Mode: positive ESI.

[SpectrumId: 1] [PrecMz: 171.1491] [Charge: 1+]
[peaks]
171.149;1.00 [precursor]
89.071;0.83 [C3H9N2O+]
72.045;0.69 [C3H6NO+]
148.977;0.45
130.966;0.25
83.086;0.25 [C6H11+]
55.055;0.15 [C4H7+]
107.950;0.13
125.961;0.13
97.101;0.10 [C7H13+]
143.086;0.10
88.952;0.08
89.940;0.07
130.008;0.07
ID: [M+H]+ of C9H18N2O; best candidate, uncertain: 3-Cyclohexyl-1,1-dimethylurea, CN(C)C(=O)NC1CCCCC1. Estimated probability 0.58. Observed at 199 s.
Possible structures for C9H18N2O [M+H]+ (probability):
- 3-Cyclohexyl-1,1-dimethylurea, CN(C)C(=O)NC1CCCCC1 58%
- none of these 42%

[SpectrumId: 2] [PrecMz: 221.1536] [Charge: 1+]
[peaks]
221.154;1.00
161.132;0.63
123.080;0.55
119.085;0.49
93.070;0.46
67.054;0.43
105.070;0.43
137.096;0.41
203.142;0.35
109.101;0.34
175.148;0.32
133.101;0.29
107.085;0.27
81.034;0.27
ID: Losses from the precursor: H2O to 203.142, CH2O2 to 175.148, C2H4O2 to 161.132. Fragments with one fitting formula: 161.132 C12H17+, 137.096 C9H13O+, 133.101 C10H13+, 123.080 C8H11O+, 119.085 C9H11+, 109.101 C8H13+, 107.085 C8H11+, 105.070 C8H9+, 93.070 C7H9+, 81.034 C5H5O+, 67.054 C5H7+. Observed at 199 s.

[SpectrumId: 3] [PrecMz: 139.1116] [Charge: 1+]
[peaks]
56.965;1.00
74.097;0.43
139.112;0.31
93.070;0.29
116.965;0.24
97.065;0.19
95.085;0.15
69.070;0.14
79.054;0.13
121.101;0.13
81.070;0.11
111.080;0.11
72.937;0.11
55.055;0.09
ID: Ion formula C9H15O+; adduct and structure open. Observed at 200 s.

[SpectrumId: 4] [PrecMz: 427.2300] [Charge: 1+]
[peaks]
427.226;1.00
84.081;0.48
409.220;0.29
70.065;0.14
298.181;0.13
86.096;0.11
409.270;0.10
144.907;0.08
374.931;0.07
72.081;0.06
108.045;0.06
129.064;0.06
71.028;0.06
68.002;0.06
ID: Losses from the precursor: H2O to 409.220. Fragments with one fitting formula: 86.096 C5H12N+, 84.081 C5H10N+, 72.081 C4H10N+, 70.065 C4H8N+. Often a marker: 86.096 (leucine or isoleucine immonium), 84.081 (lysine or pipecolate immonium), 70.065 (proline immonium); isomers are possible. Observed at 200 s.

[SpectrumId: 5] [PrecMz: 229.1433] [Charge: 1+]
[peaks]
147.117;1.00 [C11H15+]
229.142;0.66 [precursor]
165.127;0.41 [C11H17O+]
81.070;0.24 [C6H9+]
105.070;0.22 [C8H9+]
123.117;0.21 [C9H15+]
175.112;0.19 [C12H15O+]
157.101;0.18 [C12H13+]
119.085;0.16 [C9H11+]
91.054;0.15 [C7H7+]
121.101;0.14 [C9H13+]
67.054;0.11 [C5H7+]
193.122;0.09 [C12H17O2+]
107.085;0.09 [C8H11+]
ID: Likely the lipid FA 12:2;O2 (C12H20O4, [M+H]+). Estimated probability 0.77. Observed at 201 s.

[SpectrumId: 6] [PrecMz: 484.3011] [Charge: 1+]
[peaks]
484.301;1.00 [precursor]
110.071;0.74 [C5H8N3+]
156.077;0.63 [C6H10N3O2+]
438.296;0.11 [C23H40N3O5+]
95.060;0.08 [C5H7N2+]
84.081;0.07 [C5H10N+]
ID: Ion C24H42N3O7+, likely [M+H]+ of C24H41N3O7; structure open. Likely class: Carboxylic acids and derivatives. Estimated probability 0.81. Observed at 201 s.
Possible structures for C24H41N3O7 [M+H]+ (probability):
- CC(CCCCCCCCCC(=O)NC(Cc1cnc[nH]1)C(=O)O)OC1OC(C)C(O)CC1O (in silico) 11%
- none of these 89%

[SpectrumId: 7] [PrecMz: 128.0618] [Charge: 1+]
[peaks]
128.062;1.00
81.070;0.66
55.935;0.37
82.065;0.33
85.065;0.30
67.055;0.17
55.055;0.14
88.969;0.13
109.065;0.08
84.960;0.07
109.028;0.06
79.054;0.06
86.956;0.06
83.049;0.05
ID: Fragments with one fitting formula: 67.055 C5H7+. Observed at 202 s.

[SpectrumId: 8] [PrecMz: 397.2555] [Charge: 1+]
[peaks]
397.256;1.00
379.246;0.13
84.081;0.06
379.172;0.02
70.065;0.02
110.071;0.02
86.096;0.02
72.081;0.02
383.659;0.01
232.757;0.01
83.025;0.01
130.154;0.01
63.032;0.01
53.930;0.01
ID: Losses from the precursor: H2O to 379.246. Ranked ion formulas (unconfirmed): C18H33N6O4+, score 0.80. If right, neutral C18H32N6O4, [M+H]+. If C18H33N6O4+: fragments: 379.246 C18H31N6O3+, 110.071 C5H8N3+, 86.096 C5H12N+, 84.081 C5H10N+, 83.025 C3H3N2O+, 72.081 C4H10N+, 70.065 C4H8N+. Observed at 202 s.

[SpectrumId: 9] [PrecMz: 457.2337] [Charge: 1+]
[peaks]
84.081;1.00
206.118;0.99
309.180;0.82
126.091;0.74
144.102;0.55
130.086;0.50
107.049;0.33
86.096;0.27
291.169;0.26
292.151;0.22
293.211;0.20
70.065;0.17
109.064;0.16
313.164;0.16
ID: Fragments with one fitting formula: 144.102 C7H14NO2+, 130.086 C6H12NO2+, 126.091 C7H12NO+, 107.049 C7H7O+, 86.096 C5H12N+, 84.081 C5H10N+, 70.065 C4H8N+. Often a marker: 86.096 (leucine or isoleucine immonium), 84.081 (lysine or pipecolate immonium), 70.065 (proline immonium); isomers are possible. Ranked ion formulas (unconfirmed): C25H33N2O6+, score 0.15. Observed at 202 s.

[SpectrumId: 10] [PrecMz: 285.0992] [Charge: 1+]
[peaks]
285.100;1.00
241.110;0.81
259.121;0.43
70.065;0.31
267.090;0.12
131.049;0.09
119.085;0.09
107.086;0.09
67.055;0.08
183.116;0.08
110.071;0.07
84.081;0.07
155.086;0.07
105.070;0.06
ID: Losses from the precursor: CO2 to 241.110. Fragments with one fitting formula: 155.086 C12H11+, 119.085 C9H11+, 110.071 C5H8N3+, 107.086 C8H11+, 105.070 C8H9+, 84.081 C5H10N+, 70.065 C4H8N+, 67.055 C5H7+. Often a marker: 70.065 (proline immonium); isomers are possible. Observed at 202 s.

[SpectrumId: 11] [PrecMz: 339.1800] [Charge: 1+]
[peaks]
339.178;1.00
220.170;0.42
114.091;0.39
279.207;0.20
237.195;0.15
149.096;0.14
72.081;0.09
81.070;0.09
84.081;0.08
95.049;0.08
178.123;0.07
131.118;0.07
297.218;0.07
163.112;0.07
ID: Fragments with one fitting formula: 163.112 C11H15O+, 149.096 C10H13O+, 131.118 C6H15N2O+, 114.091 C6H12NO+, 95.049 C6H7O+, 84.081 C5H10N+, 81.070 C6H9+, 72.081 C4H10N+. Often a marker: 84.081 (lysine or pipecolate immonium); isomers are possible. Observed at 203 s.

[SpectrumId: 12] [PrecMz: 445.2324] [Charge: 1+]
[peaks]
89.060;1.00
250.143;0.91 [C14H20NO3+]
320.113;0.72 [C16H18NO6+]
267.170;0.69 [C14H23N2O3+]
133.086;0.53
137.059;0.39 [C8H9O2+]
72.081;0.39 [C4H10N+]
290.101;0.24 [C15H16NO5+]
269.190;0.23 [C19H25O+]
86.097;0.13 [C5H12N+]
84.081;0.12 [C5H10N+]
177.112;0.12
73.029;0.12 [C3H5O2+]
118.086;0.12 [C5H12NO2+]
ID: Ion C24H33N2O6+, likely [M+H]+ of C24H32N2O6; structure open. Estimated probability 0.83. Observed at 204 s.
Possible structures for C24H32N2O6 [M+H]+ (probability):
- JBIR-94, COc1cc(CCC(=O)NCCCCNC(=O)CCc2ccc(O)c(OC)c2)ccc1O 48%
- none of these 52%

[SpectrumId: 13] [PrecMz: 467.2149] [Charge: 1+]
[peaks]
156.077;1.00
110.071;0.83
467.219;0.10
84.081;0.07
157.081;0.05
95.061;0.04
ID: Ion formula C24H32N2NaO6+; adduct and structure open. Another ion of the same compound would help confirm this. Observed at 204 s.

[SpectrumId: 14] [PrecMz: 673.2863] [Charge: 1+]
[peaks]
344.172;1.00 [C20H23N3NaO+]
361.116;0.37 [C19H18N2NaO4+]
343.166;0.31
204.063;0.26 [C9H11NNaO3+]
673.283;0.26 [precursor]
641.256;0.19 [C33H38N4NaO8+]
329.146;0.18
205.071;0.18 [C8H13O6+]
501.185;0.09
393.142;0.09 [C20H22N2NaO5+]
228.062;0.08
163.060;0.08
319.105;0.07 [C17H16N2NaO3+]
345.141;0.05
ID: Best ion formula, uncertain: C34H42N4NaO9+. This scan alone may not settle the call. Estimated probability 0.71. Observed at 204 s.

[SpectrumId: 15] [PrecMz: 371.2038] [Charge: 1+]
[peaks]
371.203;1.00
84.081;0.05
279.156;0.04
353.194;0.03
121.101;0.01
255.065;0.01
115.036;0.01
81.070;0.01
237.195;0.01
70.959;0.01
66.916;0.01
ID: Losses from the precursor: H2O to 353.194. Fragments with one fitting formula: 121.101 C9H13+, 84.081 C5H10N+, 81.070 C6H9+. Often a marker: 84.081 (lysine or pipecolate immonium); isomers are possible. Observed at 205 s.

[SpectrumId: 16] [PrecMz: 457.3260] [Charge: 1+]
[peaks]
293.210;1.00 [C18H29O3+]
311.221;0.40 [C18H31O4+]
84.081;0.40 [C5H10N+]
130.086;0.24 [C6H12NO2+]
275.201;0.23
128.070;0.21 [C6H10NO2+]
139.112;0.19 [C9H15O+]
155.106;0.19 [C9H15O2+]
165.127;0.17 [C11H17O+]
147.112;0.17 [C6H15N2O2+]
151.112;0.16 [C10H15O+]
109.101;0.12 [C8H13+]
294.214;0.11
173.117;0.11 [C9H17O3+]
ID: Best ion formula, uncertain: C24H45N2O6+. Another ion of the same compound would help confirm this. Estimated probability 0.61. Observed at 205 s.

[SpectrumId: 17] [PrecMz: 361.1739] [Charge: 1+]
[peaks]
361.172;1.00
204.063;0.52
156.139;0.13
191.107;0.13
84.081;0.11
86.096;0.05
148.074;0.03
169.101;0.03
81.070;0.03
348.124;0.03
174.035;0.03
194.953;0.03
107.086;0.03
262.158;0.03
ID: Fragments with one fitting formula: 169.101 C13H13+, 156.139 C9H18NO+, 86.096 C5H12N+, 84.081 C5H10N+, 81.070 C6H9+. Often a marker: 84.081 (lysine or pipecolate immonium); isomers are possible. Observed at 205 s.

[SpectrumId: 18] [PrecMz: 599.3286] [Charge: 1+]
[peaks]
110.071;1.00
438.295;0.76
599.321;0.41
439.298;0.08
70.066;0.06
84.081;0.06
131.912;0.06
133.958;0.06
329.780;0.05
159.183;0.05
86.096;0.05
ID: Fragments with one fitting formula: 110.071 C5H8N3+, 86.096 C5H12N+, 84.081 C5H10N+, 70.066 C4H8N+. Often a marker: 110.071 (histidine immonium); isomers are possible. Observed at 206 s.

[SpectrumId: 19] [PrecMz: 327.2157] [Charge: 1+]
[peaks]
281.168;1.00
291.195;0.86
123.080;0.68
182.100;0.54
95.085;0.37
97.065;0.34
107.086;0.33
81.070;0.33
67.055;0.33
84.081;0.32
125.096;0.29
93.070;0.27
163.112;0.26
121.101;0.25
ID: Losses from the precursor: 2 H2O to 291.195. Fragments with one fitting formula: 163.112 C11H15O+, 125.096 C8H13O+, 123.080 C8H11O+, 121.101 C9H13+, 107.086 C8H11+, 97.065 C6H9O+, 95.085 C7H11+, 93.070 C7H9+, 84.081 C5H10N+, 81.070 C6H9+, 67.055 C5H7+. Often a marker: 84.081 (lysine or pipecolate immonium); isomers are possible. Observed at 206 s.

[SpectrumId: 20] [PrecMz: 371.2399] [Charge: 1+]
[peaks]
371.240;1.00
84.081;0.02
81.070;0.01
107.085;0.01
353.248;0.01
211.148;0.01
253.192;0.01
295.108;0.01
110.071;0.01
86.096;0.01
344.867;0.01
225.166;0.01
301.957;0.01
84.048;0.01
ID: Fragments with one fitting formula: 110.071 C5H8N3+, 107.085 C8H11+, 86.096 C5H12N+, 84.081 C5H10N+, 81.070 C6H9+. Often a marker: 110.071 (histidine immonium), 86.096 (leucine or isoleucine immonium), 84.081 (lysine or pipecolate immonium); isomers are possible. Observed at 206 s.

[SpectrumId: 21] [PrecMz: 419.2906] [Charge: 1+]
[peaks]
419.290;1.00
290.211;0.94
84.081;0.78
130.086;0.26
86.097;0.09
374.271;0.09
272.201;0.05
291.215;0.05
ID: Fragments with one fitting formula: 86.097 C5H12N+, 84.081 C5H10N+. Often a marker: 84.081 (lysine or pipecolate immonium); isomers are possible. Ranked ion formulas (unconfirmed): C24H39N2O4+, score 0.49. Observed at 206 s.

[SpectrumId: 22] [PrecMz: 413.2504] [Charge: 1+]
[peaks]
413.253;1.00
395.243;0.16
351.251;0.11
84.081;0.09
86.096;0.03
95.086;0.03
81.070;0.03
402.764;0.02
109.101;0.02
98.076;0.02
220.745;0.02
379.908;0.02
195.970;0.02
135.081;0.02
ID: Fragments with one fitting formula: 135.081 C9H11O+, 109.101 C8H13+, 95.086 C7H11+, 86.096 C5H12N+, 84.081 C5H10N+, 81.070 C6H9+. Often a marker: 86.096 (leucine or isoleucine immonium), 84.081 (lysine or pipecolate immonium); isomers are possible. Observed at 207 s.

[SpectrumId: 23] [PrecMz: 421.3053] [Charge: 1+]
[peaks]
421.306;1.00 [precursor]
292.227;0.92 [C18H30NO2+]
84.081;0.68 [C5H10N+]
274.216;0.22 [C18H28NO+]
130.086;0.19 [C6H12NO2+]
376.283;0.12
293.229;0.09
ID: Best ion formula, uncertain: C24H41N2O4+. Estimated probability 0.73. Observed at 208 s.

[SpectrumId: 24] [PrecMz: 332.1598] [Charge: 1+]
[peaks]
332.160;1.00 [precursor]
236.125;0.25
314.149;0.17 [C17H20N3O3+]
110.071;0.16 [C5H8N3+]
84.081;0.14 [C5H10N+]
314.269;0.07
95.086;0.06 [C7H11+]
81.070;0.06 [C6H9+]
123.044;0.06 [C7H7O2+]
93.070;0.05 [C7H9+]
156.077;0.05 [C6H10N3O2+]
288.170;0.05 [C16H22N3O2+]
243.160;0.05
296.258;0.04
ID: Best ion formula, uncertain: C17H22N3O4+. This scan alone may not settle the call. Estimated probability 0.82. Observed at 209 s.
Possible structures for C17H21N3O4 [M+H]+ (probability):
- COc1cc(C=CCNC(Cc2cncn2C)C(=O)O)ccc1O 11%
- none of these 89%

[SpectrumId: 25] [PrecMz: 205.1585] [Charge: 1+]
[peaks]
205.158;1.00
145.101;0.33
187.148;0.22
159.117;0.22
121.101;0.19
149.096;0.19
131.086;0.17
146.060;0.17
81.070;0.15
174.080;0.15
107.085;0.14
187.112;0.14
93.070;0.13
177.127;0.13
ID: Losses from the precursor: H2O to 187.148, C2H4 to 177.127, C2H6O to 159.117, C4H8 to 149.096. Fragments with one fitting formula: 159.117 C12H15+, 149.096 C10H13O+, 145.101 C11H13+, 131.086 C10H11+, 121.101 C9H13+, 107.085 C8H11+, 93.070 C7H9+, 81.070 C6H9+. Observed at 209 s.

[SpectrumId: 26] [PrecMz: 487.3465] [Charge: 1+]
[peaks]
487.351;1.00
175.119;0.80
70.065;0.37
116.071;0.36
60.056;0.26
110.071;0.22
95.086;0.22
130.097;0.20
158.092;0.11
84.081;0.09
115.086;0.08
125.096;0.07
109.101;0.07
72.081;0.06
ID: Fragments with one fitting formula: 158.092 C6H12N3O2+, 130.097 C5H12N3O+, 125.096 C8H13O+, 116.071 C5H10NO2+, 115.086 C5H11N2O+, 110.071 C5H8N3+, 109.101 C8H13+, 95.086 C7H11+, 84.081 C5H10N+, 72.081 C4H10N+, 70.065 C4H8N+. Often a marker: 110.071 (histidine immonium), 70.065 (proline immonium); isomers are possible. Observed at 210 s.

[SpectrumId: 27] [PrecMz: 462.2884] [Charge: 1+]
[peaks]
150.058;1.00 [C5H12NO2S+]
133.031;0.59 [C5H9O2S+]
104.053;0.55 [C4H10NS+]
56.050;0.13 [C3H6N+]
102.055;0.09 [C4H8NO2+]
125.096;0.09 [C8H13O+]
84.081;0.05 [C5H10N+]
107.085;0.05 [C8H11+]
272.169;0.04
ID: Best ion formula, uncertain: C23H44NO6S+. Estimated probability 0.72. Observed at 212 s.

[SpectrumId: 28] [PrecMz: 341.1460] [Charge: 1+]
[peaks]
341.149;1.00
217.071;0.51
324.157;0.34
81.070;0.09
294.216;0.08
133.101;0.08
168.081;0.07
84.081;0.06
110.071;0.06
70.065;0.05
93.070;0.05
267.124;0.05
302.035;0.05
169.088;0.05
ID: Fragments with one fitting formula: 133.101 C10H13+, 110.071 C5H8N3+, 93.070 C7H9+, 84.081 C5H10N+, 81.070 C6H9+, 70.065 C4H8N+. Observed at 212 s.

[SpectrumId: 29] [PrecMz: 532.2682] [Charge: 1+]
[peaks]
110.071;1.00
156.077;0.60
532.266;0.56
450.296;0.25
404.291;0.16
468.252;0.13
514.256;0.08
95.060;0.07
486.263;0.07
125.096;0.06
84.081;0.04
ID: Losses from the precursor: CH2O2 + H2O to 468.252. Ranked ion formulas (unconfirmed): C24H42N3O8S+, score 0.56. If right, neutral C24H41N3O8S, [M+H]+. If C24H42N3O8S+: main product ions: 514.256 C24H40N3O7S+, 486.263 C23H40N3O6S+, 468.252 C23H38N3O5S+, 450.296 C24H40N3O5+, 404.291 C23H38N3O3+, 156.077 C6H10N3O2+, 125.096 C8H13O+, 110.071 C5H8N3+, 95.060 C5H7N2+, 84.081 C5H10N+. Observed at 212 s.

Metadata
Species: Mus musculus
Acquired on: Q Exactive
Extract: methanol-water (1:1)
Treatment: MV
Material: stool
Method: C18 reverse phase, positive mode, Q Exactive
Sleep: ad libitum
Latitude and longitude as deposited: 42.06 N, 87.67 W
Time: pre sleep deprivation
Strain: C57BL/6N
Dataset: ONR Primary - Stool
Tags: sleep, GNPS, ONR, Stool, Metabolomics
Repository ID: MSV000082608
